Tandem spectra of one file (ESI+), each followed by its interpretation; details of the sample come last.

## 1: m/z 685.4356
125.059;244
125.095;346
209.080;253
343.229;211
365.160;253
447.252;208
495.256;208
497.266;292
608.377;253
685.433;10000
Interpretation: The ion is C42H63NaO4P+. This ion alone may not settle the call. Eluted at 11.0 min.

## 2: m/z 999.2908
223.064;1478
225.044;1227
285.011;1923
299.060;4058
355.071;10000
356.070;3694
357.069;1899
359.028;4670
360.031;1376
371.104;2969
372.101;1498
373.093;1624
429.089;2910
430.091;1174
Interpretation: Reads as siloxane background ion. Eluted at 11.2 min.

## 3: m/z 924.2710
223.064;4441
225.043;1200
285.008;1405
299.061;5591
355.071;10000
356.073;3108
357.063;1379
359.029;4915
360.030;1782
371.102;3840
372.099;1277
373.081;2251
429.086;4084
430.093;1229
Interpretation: Reads as siloxane background ion. Eluted at 11.2 min.

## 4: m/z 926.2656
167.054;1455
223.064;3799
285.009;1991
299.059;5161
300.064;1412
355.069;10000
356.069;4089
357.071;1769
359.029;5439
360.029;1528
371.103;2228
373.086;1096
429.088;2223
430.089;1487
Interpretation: Reads as siloxane background ion. Eluted at 11.2 min.

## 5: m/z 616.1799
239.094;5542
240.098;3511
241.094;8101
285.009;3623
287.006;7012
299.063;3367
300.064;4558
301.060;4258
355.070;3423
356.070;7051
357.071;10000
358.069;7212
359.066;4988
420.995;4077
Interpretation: No confident match or formula. Eluted at 12.7 min.

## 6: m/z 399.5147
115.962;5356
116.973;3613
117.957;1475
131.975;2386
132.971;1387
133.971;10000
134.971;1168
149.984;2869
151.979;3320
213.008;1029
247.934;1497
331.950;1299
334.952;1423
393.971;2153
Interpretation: Reads as inorganic or metal-containing ion. Eluted at 13.5 min.

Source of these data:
Instrument: maXis
This injection: run type: blank
Data set: C.acnes and S.aureus BHI coculture
Keywords: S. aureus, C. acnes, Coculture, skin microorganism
